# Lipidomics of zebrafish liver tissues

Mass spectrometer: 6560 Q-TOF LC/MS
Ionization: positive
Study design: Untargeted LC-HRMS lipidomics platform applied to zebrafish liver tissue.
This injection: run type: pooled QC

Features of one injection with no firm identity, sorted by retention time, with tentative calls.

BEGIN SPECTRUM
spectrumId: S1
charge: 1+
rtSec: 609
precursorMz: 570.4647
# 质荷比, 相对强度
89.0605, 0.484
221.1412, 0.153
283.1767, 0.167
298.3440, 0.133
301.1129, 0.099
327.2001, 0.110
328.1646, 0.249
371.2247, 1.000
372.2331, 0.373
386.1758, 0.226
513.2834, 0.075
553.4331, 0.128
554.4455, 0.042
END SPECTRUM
Likely formula C29H60O9 ([M+NH4]+, ion C29H64NO9+). A better scan would help confirm this. Estimated probability 0.90.
Peak assignments: 89.0605 C4H9O2+ | 221.1412 C13H19NO2+• | 327.2001 C14H31O8+ | 371.2247 C16H35O9+ (loss of C13H29N) | 553.4331 C29H61O9+ (loss of NH3)
Possible structures for C29H60O9 [M+NH4]+ (probability): CCCCCCCCCCCC(C)OCCOCCOCCOCCOCCOCCOCCOCCO, p=0.23 | CCCCCCCCCCCCCOCCOCCOCCOCCOCCOCCOCCOCCO, p=0.13 | CCCCCCCCCCC(CC)OCCOCCOCCOCCOCCOCCOCCOCCO (in silico), p=0.03 | CCCCCCC(CCCCCC)OCCOCCOCCOCCOCCOCCOCCOCCO (in silico), p=0.03 | something else, p=0.58

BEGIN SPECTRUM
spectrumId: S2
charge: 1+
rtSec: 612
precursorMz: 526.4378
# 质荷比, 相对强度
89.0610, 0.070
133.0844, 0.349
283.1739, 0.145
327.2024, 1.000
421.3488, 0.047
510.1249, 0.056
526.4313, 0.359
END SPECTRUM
Likely formula C27H56O8 ([M+NH4]+, ion C27H60NO8+). Estimated probability 0.88.
Peak assignments: 283.1739 C12H27O7+ | 327.2024 C14H31O8+ (loss of C13H29N) | 526.4313 precursor

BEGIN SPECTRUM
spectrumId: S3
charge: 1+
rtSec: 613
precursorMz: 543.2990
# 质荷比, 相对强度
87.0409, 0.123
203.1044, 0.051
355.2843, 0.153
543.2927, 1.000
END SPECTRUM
Best ion formula, uncertain: C29H44NaO8+. This ion alone may not settle the call. Estimated probability 0.70.
Peak assignments: 203.1044 C11H16NaO2+ | 355.2843 C21H39O4+ (loss of C8H5NaO4) | 543.2927 precursor

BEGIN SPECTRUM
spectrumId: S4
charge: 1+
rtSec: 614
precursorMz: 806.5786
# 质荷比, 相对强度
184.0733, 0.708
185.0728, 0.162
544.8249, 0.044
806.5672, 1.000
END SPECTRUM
Likely formula C46H80NO8P ([M+H]+, ion C46H81NO8P+). Likely class: Glycerophospholipids. Estimated probability 0.81.
Peak assignments: 184.0733 C5H15NO4P+ | 806.5672 precursor

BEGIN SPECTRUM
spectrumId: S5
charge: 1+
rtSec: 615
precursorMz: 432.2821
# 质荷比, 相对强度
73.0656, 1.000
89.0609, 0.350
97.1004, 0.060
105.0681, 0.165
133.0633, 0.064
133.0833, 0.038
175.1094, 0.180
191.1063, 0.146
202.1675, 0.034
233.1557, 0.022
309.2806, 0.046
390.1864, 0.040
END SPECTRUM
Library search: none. Formula: undetermined. Low-mass fragments fit 97.1004 C7H13+, 73.0656 C4H9O+.

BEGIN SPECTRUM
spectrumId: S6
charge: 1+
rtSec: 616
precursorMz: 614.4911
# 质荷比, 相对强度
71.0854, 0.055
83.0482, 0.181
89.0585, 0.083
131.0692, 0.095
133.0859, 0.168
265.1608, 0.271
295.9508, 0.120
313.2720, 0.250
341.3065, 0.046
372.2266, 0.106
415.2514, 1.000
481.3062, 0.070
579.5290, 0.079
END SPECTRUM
Best ion formula, uncertain: C31H68NO10+. Estimated probability 0.51.
Peak assignments: 71.0854 C5H11+ | 83.0482 C5H7O+ | 131.0692 C6H11O3+ | 133.0859 C6H13O3+ | 313.2720 C19H37O3+ | 415.2514 C18H39O10+ (loss of C13H29N)
Possible structures for C31H64O10 [M+NH4]+ (probability): CCCCCCCCCCCCCOCCOCCOCCOCCOCCOCCOCCOCCOCCO, p=0.24 | something else, p=0.76

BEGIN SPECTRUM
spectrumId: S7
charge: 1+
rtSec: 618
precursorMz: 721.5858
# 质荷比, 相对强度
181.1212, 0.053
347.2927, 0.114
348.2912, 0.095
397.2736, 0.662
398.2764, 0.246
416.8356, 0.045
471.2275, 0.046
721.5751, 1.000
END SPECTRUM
Best ion formula, uncertain: C46H78N2O2P+. A better scan would help confirm this. Estimated probability 0.74.

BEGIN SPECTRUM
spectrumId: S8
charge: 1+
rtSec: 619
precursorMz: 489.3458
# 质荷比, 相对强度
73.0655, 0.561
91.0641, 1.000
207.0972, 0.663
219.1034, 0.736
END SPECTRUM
Best ion formula, uncertain: C26H49O8+. A better scan would help confirm this.
